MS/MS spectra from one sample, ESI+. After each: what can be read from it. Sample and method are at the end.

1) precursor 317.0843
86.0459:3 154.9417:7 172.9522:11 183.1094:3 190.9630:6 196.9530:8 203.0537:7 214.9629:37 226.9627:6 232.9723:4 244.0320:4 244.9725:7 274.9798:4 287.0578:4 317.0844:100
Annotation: Ion formula probably C11H18NaO9+. Another ion of the same compound would help confirm this. Observed at 22 s.

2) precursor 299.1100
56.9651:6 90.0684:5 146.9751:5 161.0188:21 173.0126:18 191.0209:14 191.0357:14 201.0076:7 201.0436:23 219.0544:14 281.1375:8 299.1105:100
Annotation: Ion formula probably C12H20NaO7+. Another ion of the same compound would help confirm this. Observed at 30 s.

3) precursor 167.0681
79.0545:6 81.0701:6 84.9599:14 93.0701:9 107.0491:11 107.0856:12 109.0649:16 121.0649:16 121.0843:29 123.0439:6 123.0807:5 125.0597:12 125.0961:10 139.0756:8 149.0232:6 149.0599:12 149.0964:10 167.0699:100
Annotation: Small ions: 125.0597 C7H9O2+, 123.0439 C7H7O2+, 81.0701 C6H9+. Observed at 32 s.

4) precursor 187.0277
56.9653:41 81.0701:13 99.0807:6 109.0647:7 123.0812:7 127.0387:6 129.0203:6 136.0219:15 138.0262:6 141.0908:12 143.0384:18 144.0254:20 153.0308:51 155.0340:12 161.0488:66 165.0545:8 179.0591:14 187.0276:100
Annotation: Neutral losses: CO2 to 143.0384. Small ions: 127.0387 C6H7O3+, 109.0647 C7H9O+. Observed at 49 s.

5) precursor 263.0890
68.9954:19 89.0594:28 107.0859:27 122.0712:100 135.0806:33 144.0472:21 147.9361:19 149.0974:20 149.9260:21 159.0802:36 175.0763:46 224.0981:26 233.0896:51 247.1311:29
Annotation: Ion formula probably C12H16NaO5+. Another ion of the same compound would help confirm this. (p = 0.83). Observed at 75 s.
Assigned peaks: 175.0763 = C11H11O2+ (loss of CH5NaO3); 159.0802 = C11H11O+; 135.0806 = C9H11O+; 107.0859 = C8H11+; 89.0594 = C4H9O2+; 68.9954 = CH2NaO2+

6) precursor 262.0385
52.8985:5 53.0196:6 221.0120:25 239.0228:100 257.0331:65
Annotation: Likely metal adduct ion. (p = 0.54). Observed at 78 s.

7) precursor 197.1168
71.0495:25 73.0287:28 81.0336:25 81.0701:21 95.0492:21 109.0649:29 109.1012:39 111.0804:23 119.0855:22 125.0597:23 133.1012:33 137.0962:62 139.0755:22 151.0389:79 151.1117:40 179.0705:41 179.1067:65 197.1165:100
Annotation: Neutral losses: H2O to 179.1067, CH2O2 to 151.1117, C2H4O2 to 137.0962, CH2O2 + H2O to 133.1012. Small ions: 151.1117 C10H15O+, 137.0962 C9H13O+, 133.1012 C10H13+, 125.0597 C7H9O2+, 119.0855 C9H11+, 111.0804 C7H11O+, 109.1012 C8H13+, 109.0649 C7H9O+, 95.0492 C6H7O+, 81.0701 C6H9+, 81.0336 C5H5O+, 73.0287 C3H5O2+, 71.0495 C4H7O+. Observed at 130 s.

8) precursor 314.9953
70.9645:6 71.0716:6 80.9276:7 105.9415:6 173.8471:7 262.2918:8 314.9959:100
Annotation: Likely inorganic or metal-containing ion. (p = 0.65). Observed at 135 s.

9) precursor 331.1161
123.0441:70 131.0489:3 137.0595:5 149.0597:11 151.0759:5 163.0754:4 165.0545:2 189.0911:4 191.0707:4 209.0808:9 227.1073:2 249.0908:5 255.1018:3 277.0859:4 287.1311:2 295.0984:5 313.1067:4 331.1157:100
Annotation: Small ions: 151.0759 C9H11O2+, 123.0441 C7H7O2+. Observed at 179 s.

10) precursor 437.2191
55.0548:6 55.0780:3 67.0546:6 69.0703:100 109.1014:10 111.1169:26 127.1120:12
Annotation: Ranked ion formulas (unconfirmed): C24H29N4O4+ 0.11. Small ions: 127.1120 C8H15O+, 111.1169 C8H15+, 109.1014 C8H13+, 69.0703 C5H9+, 67.0546 C5H7+, 55.0548 C4H7+. Observed at 211 s.

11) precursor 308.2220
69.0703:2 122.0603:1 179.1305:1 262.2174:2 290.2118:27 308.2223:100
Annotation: Tentatively O=C(O)CC1(CN2CC3(CCCCC3)CC2=O)CCCCC1 (C18H29NO3, [M+H]+). (p = 0.55). Observed at 212 s.
Candidates for C18H29NO3 [M+H]+, with the chance of each: O=C(O)CC1(CN2CC3(CCCCC3)CC2=O)CCCCC1: 0.55; something else: 0.45
Assigned peaks: 308.2223 = C18H30NO3+ precursor; 290.2118 = C18H28NO2+ (loss of H2O); 262.2174 = C17H28NO+ (loss of CH2O2); 69.0703 = C5H9+

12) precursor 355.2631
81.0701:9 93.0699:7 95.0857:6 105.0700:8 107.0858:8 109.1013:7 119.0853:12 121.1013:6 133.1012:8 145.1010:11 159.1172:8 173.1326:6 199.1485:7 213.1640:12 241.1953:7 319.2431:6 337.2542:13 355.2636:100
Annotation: Likely formula C24H38O4 ([M+H-2H2O]+, ion C24H35O2+). (p = 0.85). Observed at 212 s.
Candidates, with the chance of each: Apocholic acid, CC(CCC(=O)O)C1CCC2=C3CCC4CC(O)CCC4(C)C3CC(O)C21C as [M+H-2H2O]+: 0.19; 7alpha,12alpha-Dihydroxy-5beta-chol-3-en-24-oic Acid, CC(CCC(=O)O)C1CCC2C3C(O)CC4C=CCCC4(C)C3CC(O)C12C as [M+H-2H2O]+: 0.08; 3-hydroxy-9,10-seco-5,7,10(19)-cholatrien-24-oic acid, C=C1CCC(O)CC1=CC=C1CCCC2(C)C1CCC2C(C)CCC(=O)O as [M+H-H2O]+: 0.03; something else: 0.70
Assigned peaks: 355.2636 = C24H35O2+ precursor; 319.2431 = C24H31+ (loss of 2 H2O); 241.1953 = C18H25+; 213.1640 = C16H21+; 199.1485 = C15H19+; 173.1326 = C13H17+; 159.1172 = C12H15+; 145.1010 = C11H13+; 133.1012 = C10H13+; 121.1013 = C9H13+; 119.0853 = C9H11+; 109.1013 = C8H13+; 107.0858 = C8H11+; 105.0700 = C8H9+; 95.0857 = C7H11+; 93.0699 = C7H9+; 81.0701 = C6H9+

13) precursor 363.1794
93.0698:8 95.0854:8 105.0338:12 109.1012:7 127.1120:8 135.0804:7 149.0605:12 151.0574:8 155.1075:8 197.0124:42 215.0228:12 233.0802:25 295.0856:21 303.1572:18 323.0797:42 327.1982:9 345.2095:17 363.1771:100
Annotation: Ion formula probably C18H28NaO6+. Another ion of the same compound would help confirm this. Observed at 226 s.

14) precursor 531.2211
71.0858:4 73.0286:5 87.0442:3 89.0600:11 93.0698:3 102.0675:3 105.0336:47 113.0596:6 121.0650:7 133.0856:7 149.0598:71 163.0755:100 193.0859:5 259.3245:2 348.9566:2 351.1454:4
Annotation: Ranked ion formulas (unconfirmed): C28H35O10+ 0.23. Small ions: 133.0856 C6H13O3+, 121.0650 C8H9O+, 113.0596 C6H9O2+, 89.0600 C4H9O2+. Observed at 325 s.

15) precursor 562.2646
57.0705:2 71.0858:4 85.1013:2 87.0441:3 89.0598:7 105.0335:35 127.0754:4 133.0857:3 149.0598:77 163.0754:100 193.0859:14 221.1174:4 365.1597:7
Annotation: Likely formula C29H36O10 ([M+NH4]+, ion C29H40NO10+). Class: Benzene and substituted derivatives. (p = 0.90). Observed at 337 s.
Assigned peaks: 365.1597 = C19H25O7+; 193.0859 = C11H13O3+; 163.0754 = C10H11O2+; 149.0598 = C9H9O2+; 127.0754 = C7H11O2+; 105.0335 = C7H5O+; 89.0598 = C4H9O2+; 71.0858 = C5H11+

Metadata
Sample origin: Homo sapiens
Instrument: Q Exactive
Material: feces swab
Clinical group: Staphylococcus aureus device infection
Extract: ethanol-water (9:1)
Method: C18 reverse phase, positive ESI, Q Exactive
Treatment: bacteriophage therapy with antibiotics
Time: day 4
Project: Bacteriophage
